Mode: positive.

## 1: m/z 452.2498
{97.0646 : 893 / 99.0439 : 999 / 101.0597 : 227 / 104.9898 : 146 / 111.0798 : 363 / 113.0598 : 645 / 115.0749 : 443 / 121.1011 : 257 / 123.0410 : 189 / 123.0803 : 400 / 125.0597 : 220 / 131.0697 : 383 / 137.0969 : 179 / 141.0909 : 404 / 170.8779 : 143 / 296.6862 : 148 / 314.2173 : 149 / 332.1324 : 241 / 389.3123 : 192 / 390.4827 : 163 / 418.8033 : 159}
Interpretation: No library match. No confident formula. Fragments with one fitting formula: 141.0909 C8H13O2+, 125.0597 C7H9O2+, 123.0803 C8H11O+, 121.1011 C9H13+, 113.0598 C6H9O2+, 101.0597 C5H9O2+, 99.0439 C5H7O2+, 97.0646 C6H9O+. Observed at 3.5 min.

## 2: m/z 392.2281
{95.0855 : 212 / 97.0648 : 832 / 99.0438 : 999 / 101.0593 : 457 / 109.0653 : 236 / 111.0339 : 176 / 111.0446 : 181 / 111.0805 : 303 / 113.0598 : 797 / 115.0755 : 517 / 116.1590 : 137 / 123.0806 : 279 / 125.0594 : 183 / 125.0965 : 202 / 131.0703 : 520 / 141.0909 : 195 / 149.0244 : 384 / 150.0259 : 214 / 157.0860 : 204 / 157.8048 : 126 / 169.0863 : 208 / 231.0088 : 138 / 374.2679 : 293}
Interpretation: Best ion formula, uncertain: C18H34NO8+. (p = 0.64). Observed at 3.7 min.
Assigned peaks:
- m/z 95.0855 C7H11+
- m/z 97.0648 C6H9O+
- m/z 99.0438 C5H7O2+
- m/z 101.0593 C5H9O2+
- m/z 109.0653 C7H9O+
- m/z 111.0446 C6H7O2+
- m/z 111.0805 C7H11O+
- m/z 113.0598 C6H9O2+
- m/z 115.0755 C6H11O2+
- m/z 123.0806 C8H11O+
- m/z 125.0594 C7H9O2+
- m/z 125.0965 C8H13O+
- m/z 131.0703 C6H11O3+
- m/z 141.0909 C8H13O2+
- m/z 149.0244 C8H5O3+
- m/z 157.0860 C8H13O3+
- m/z 169.0863 C9H13O3+

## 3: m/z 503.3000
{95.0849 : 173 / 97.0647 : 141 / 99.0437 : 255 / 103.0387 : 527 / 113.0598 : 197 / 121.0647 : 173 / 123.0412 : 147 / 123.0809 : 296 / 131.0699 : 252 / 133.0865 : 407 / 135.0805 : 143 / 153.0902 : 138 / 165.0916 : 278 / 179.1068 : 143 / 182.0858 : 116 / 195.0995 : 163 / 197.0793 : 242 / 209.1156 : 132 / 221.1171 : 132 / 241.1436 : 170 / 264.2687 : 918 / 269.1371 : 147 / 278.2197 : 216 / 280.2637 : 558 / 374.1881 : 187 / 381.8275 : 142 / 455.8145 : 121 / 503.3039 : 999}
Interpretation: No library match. No confident formula. Fragments with one fitting formula: 165.0916 C10H13O2+, 135.0805 C9H11O+, 133.0865 C6H13O3+, 123.0809 C8H11O+, 121.0647 C8H9O+, 113.0598 C6H9O2+, 103.0387 C4H7O3+, 97.0647 C6H9O+. Observed at 3.8 min.

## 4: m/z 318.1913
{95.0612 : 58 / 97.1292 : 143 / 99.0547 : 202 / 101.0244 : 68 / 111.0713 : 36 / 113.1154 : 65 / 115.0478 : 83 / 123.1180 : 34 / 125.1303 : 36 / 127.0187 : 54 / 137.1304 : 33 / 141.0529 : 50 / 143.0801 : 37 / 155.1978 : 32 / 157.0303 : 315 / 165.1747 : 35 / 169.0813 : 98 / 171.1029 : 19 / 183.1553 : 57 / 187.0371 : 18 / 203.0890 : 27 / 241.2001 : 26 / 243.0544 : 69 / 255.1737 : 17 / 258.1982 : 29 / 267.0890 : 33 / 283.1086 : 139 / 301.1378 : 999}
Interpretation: The ion is C15H28NO6+. A better scan would help confirm this. Much of the strong signal is not assigned to this ion. Observed at 3.5 min.

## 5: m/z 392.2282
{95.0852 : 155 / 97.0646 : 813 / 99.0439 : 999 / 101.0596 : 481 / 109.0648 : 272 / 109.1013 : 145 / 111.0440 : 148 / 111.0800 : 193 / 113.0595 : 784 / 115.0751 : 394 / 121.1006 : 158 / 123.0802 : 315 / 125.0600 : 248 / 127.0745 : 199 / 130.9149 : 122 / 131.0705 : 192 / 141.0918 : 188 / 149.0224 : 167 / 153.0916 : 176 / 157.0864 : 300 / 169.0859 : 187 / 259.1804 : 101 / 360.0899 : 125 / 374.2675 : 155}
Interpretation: Best ion formula, uncertain: C18H34NO8+. (p = 0.64). Observed at 3.9 min.
Assigned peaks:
- m/z 95.0852 C7H11+
- m/z 97.0646 C6H9O+
- m/z 99.0439 C5H7O2+
- m/z 101.0596 C5H9O2+
- m/z 109.0648 C7H9O+
- m/z 109.1013 C8H13+
- m/z 111.0440 C6H7O2+
- m/z 111.0800 C7H11O+
- m/z 113.0595 C6H9O2+
- m/z 115.0751 C6H11O2+
- m/z 121.1006 C9H13+
- m/z 123.0802 C8H11O+
- m/z 125.0600 C7H9O2+
- m/z 127.0745 C7H11O2+
- m/z 131.0705 C6H11O3+
- m/z 141.0918 C8H13O2+
- m/z 149.0224 C8H5O3+
- m/z 153.0916 C9H13O2+
- m/z 157.0864 C8H13O3+
- m/z 169.0859 C9H13O3+

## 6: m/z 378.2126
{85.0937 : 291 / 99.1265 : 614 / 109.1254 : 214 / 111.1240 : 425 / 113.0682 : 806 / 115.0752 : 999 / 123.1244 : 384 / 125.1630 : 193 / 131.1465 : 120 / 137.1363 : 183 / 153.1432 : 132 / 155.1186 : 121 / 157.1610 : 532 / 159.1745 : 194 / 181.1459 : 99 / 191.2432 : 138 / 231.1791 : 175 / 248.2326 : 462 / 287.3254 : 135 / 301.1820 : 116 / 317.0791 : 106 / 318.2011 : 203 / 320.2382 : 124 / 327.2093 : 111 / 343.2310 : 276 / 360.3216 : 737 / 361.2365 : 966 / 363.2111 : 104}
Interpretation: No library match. No confident formula. Fragments with one fitting formula: 159.1745 C10H23O+, 155.1186 C8H15N2O+, 115.0752 C6H11O2+. Observed at 3.7 min.

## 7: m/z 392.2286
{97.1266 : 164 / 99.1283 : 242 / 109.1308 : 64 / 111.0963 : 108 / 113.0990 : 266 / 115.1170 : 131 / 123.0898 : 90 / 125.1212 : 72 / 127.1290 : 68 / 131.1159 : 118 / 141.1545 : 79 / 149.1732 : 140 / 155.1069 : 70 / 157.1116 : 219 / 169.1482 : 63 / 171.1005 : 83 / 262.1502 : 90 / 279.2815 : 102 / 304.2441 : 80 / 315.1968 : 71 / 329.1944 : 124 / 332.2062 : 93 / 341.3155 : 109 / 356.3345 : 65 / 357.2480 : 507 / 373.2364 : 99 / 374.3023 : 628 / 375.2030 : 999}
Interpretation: Best ion formula, uncertain: C19H30N5O4+. Much of the strong signal is not assigned to this ion. Observed at 3.4 min.

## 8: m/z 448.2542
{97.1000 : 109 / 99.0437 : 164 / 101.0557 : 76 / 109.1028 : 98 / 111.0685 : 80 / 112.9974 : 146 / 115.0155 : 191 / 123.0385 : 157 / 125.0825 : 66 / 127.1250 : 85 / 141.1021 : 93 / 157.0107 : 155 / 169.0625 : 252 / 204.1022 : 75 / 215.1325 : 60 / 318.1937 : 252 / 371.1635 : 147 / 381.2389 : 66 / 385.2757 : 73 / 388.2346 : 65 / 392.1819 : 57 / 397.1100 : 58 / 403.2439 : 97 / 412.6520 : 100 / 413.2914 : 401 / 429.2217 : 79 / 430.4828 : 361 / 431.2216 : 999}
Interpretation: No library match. No confident formula. Fragments with one fitting formula: 141.1021 C7H13N2O+, 125.0825 C5H9N4+. Observed at 3.7 min.

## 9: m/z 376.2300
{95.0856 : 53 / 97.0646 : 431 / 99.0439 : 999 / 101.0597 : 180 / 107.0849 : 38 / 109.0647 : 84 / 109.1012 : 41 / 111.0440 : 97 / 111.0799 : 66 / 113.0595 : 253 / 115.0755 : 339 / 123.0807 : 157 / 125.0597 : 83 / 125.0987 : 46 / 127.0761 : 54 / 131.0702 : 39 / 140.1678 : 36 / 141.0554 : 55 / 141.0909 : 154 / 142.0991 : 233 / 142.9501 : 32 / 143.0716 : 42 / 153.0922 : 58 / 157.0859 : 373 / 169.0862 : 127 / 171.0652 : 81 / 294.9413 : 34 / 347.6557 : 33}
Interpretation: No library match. Formula candidates: C16H35NNaO7+, score 0.82. If right, neutral C16H35NO7, [M+Na]+. If C16H35NNaO7+: fragment formulas: 171.0652 C8H11O4+, 169.0862 C9H13O3+, 157.0859 C8H13O3+, 141.0909 C8H13O2+, 141.0554 C7H9O3+, 127.0761 C7H11O2+, 125.0597 C7H9O2+, 123.0807 C8H11O+, 115.0755 C6H11O2+, 113.0595 C6H9O2+, 111.0799 C7H11O+, 111.0440 C6H7O2+, 109.1012 C8H13+, 109.0647 C7H9O+, 101.0597 C5H9O2+, 99.0439 C5H7O2+, 97.0646 C6H9O+, 95.0856 C7H11+. Observed at 3.6 min.

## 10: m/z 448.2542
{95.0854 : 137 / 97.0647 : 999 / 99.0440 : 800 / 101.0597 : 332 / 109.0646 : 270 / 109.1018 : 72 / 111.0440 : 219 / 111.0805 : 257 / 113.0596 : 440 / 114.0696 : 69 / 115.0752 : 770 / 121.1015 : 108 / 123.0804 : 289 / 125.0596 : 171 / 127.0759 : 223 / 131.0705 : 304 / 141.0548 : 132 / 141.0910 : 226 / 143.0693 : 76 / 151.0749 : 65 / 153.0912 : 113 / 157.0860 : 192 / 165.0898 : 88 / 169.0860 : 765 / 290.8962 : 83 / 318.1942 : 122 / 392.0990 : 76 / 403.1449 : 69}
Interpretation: Best ion formula, uncertain: C21H38NO9+. (p = 0.59). Observed at 3.7 min.
Assigned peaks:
- m/z 95.0854 C7H11+
- m/z 97.0647 C6H9O+
- m/z 99.0440 C5H7O2+
- m/z 101.0597 C5H9O2+
- m/z 109.0646 C7H9O+
- m/z 109.1018 C8H13+
- m/z 111.0440 C6H7O2+
- m/z 111.0805 C7H11O+
- m/z 113.0596 C6H9O2+
- m/z 115.0752 C6H11O2+
- m/z 121.1015 C9H13+
- m/z 123.0804 C8H11O+
- m/z 125.0596 C7H9O2+
- m/z 127.0759 C7H11O2+
- m/z 131.0705 C6H11O3+
- m/z 141.0548 C7H9O3+
- m/z 141.0910 C8H13O2+
- m/z 143.0693 C7H11O3+
- m/z 151.0749 C9H11O2+
- m/z 153.0912 C9H13O2+
- m/z 157.0860 C8H13O3+
- m/z 169.0860 C9H13O3+

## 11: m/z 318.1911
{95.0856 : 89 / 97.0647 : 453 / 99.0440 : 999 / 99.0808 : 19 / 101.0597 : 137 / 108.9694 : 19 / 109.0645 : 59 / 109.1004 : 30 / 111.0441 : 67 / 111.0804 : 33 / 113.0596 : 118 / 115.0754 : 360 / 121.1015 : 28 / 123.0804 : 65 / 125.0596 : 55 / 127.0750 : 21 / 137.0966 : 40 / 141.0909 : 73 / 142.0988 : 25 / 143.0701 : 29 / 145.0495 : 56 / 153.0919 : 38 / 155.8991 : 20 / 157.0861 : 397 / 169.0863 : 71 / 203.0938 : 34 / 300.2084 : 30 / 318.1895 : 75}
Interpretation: Likely formula C15H24O6 ([M+NH4]+, ion C15H28NO6+). (p = 0.87). Observed at 3.9 min.
Assigned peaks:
- m/z 95.0856 C7H11+
- m/z 97.0647 C6H9O+
- m/z 99.0440 C5H7O2+
- m/z 101.0597 C5H9O2+
- m/z 109.0645 C7H9O+
- m/z 111.0441 C6H7O2+
- m/z 113.0596 C6H9O2+
- m/z 115.0754 C6H11O2+
- m/z 123.0804 C8H11O+
- m/z 125.0596 C7H9O2+
- m/z 141.0909 C8H13O2+
- m/z 145.0495 C6H9O4+
- m/z 157.0861 C8H13O3+
- m/z 169.0863 C9H13O3+
- m/z 318.1895 precursor
Ranked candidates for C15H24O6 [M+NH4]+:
- CC=COC1C(C2COC(C)(C)O2)OC2OC(C)(C)OC21 (11%)
- not listed (89%)

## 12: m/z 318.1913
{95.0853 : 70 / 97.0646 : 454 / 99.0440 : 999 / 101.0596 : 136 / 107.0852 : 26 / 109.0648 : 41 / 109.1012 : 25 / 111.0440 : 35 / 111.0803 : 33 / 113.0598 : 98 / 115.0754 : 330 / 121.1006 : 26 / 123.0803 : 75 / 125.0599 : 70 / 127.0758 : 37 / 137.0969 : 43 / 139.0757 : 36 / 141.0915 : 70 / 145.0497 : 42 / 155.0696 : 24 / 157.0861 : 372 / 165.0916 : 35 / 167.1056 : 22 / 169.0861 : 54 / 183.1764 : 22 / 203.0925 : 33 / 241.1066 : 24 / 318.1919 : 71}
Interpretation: Likely formula C15H24O6 ([M+NH4]+, ion C15H28NO6+). (p = 0.87). Observed at 3.5 min.
Assigned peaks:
- m/z 95.0853 C7H11+
- m/z 97.0646 C6H9O+
- m/z 99.0440 C5H7O2+
- m/z 101.0596 C5H9O2+
- m/z 109.0648 C7H9O+
- m/z 113.0598 C6H9O2+
- m/z 115.0754 C6H11O2+
- m/z 123.0803 C8H11O+
- m/z 125.0599 C7H9O2+
- m/z 137.0969 C9H13O+
- m/z 141.0915 C8H13O2+
- m/z 145.0497 C6H9O4+
- m/z 157.0861 C8H13O3+
- m/z 169.0861 C9H13O3+
- m/z 318.1919 precursor
Ranked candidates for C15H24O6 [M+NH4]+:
- CC=COC1C(C2COC(C)(C)O2)OC2OC(C)(C)OC21 (11%)
- not listed (89%)

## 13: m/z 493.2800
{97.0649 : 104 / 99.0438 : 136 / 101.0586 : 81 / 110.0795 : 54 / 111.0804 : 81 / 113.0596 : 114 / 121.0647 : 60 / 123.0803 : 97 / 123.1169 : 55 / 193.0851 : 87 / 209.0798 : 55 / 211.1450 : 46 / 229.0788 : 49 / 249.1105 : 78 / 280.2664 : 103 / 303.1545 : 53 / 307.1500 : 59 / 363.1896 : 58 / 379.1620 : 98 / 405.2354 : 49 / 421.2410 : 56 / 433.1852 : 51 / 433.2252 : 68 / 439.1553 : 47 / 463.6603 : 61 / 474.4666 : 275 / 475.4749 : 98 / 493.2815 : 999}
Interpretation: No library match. No confident formula. Fragments with one fitting formula: 123.1169 C9H15+, 123.0803 C8H11O+, 121.0647 C8H9O+, 113.0596 C6H9O2+, 111.0804 C7H11O+, 97.0649 C6H9O+. Observed at 3.6 min.

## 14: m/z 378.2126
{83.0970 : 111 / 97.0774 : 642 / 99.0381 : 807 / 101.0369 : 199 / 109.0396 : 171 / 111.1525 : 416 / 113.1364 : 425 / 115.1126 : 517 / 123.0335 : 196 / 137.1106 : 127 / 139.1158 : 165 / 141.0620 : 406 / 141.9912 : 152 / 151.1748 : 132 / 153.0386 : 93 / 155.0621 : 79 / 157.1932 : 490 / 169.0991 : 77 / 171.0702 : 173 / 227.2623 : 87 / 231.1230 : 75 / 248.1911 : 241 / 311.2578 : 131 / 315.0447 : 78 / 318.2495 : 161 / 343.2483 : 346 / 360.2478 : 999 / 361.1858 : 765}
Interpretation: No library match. No confident formula. Precursor loses NH3 to 361.1858. Fragments with one fitting formula: 109.0396 C5H5N2O+. Observed at 3.9 min.

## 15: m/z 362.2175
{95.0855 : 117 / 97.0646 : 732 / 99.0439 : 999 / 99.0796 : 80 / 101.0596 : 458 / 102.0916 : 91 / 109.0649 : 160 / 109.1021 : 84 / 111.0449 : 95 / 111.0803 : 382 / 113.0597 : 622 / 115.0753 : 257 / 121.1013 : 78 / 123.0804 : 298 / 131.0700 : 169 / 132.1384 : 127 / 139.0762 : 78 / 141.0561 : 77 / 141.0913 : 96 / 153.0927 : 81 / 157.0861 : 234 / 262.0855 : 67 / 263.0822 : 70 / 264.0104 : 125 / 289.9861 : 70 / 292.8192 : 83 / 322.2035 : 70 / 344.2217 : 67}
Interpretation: Likely formula C17H28O7 ([M+NH4]+, ion C17H32NO7+). (p = 0.79). Observed at 3.8 min.
Assigned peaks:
- m/z 95.0855 C7H11+
- m/z 97.0646 C6H9O+
- m/z 99.0439 C5H7O2+
- m/z 99.0796 C6H11O+
- m/z 101.0596 C5H9O2+
- m/z 109.0649 C7H9O+
- m/z 109.1021 C8H13+
- m/z 111.0449 C6H7O2+
- m/z 111.0803 C7H11O+
- m/z 113.0597 C6H9O2+
- m/z 115.0753 C6H11O2+
- m/z 121.1013 C9H13+
- m/z 123.0804 C8H11O+
- m/z 131.0700 C6H11O3+
- m/z 139.0762 C8H11O2+
- m/z 141.0913 C8H13O2+
- m/z 157.0861 C8H13O3+

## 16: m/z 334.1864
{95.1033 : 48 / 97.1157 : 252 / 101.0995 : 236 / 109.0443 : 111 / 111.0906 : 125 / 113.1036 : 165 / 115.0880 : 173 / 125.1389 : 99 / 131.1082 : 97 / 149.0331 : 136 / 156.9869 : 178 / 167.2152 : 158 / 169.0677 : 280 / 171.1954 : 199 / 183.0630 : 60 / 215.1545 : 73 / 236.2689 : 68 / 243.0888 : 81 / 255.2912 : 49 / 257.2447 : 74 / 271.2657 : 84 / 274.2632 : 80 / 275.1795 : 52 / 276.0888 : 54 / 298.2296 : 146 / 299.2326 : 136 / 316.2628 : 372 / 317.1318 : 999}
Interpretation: Best ion formula, uncertain: C15H28NO7+. A better scan would help confirm this. Much of the strong signal is not assigned to this ion. Observed at 3.5 min.

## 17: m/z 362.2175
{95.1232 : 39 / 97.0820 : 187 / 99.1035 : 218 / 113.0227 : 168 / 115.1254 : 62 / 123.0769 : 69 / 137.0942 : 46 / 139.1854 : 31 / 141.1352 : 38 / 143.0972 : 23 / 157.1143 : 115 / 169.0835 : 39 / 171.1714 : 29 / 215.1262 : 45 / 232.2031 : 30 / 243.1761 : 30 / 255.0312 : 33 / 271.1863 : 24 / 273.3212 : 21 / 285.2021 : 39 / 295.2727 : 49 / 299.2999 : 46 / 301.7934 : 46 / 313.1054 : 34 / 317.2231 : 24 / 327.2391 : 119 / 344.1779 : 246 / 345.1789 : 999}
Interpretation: The ion is C17H32NO7+. A better scan would help confirm this. Observed at 3.8 min.

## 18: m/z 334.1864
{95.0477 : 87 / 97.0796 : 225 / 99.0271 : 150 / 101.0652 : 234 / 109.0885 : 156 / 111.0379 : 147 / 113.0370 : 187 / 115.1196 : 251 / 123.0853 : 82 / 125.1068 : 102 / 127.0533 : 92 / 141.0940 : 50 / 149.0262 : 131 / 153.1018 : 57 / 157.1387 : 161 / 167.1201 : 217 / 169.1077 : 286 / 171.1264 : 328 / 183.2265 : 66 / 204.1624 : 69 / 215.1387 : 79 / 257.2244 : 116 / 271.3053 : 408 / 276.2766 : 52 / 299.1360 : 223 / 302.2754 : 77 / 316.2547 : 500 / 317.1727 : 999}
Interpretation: The ion is C15H28NO7+. A better scan would help confirm this. Much of the strong signal is not assigned to this ion. Observed at 3.9 min.

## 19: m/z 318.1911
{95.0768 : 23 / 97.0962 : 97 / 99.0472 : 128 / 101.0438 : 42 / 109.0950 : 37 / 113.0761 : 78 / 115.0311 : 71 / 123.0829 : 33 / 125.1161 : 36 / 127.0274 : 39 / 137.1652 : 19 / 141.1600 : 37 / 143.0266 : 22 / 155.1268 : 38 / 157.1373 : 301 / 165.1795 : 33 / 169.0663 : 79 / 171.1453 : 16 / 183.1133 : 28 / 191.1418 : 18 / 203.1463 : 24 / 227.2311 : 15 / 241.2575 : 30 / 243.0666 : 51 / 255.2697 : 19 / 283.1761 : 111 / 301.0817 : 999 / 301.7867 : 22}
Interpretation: The ion is C15H28NO6+. A better scan would help confirm this. Much of the strong signal is not assigned to this ion. Observed at 3.7 min.

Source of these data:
Source: Homo sapiens
MS platform: LTQ Velos ETD
Study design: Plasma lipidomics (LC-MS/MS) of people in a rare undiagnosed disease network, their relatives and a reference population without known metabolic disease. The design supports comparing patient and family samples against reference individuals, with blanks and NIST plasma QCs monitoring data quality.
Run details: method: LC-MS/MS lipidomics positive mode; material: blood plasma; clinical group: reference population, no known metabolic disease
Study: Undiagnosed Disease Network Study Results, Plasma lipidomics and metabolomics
Keywords: metabolomics, lipidomics, rare disease, undiagnosed diseases, plasma
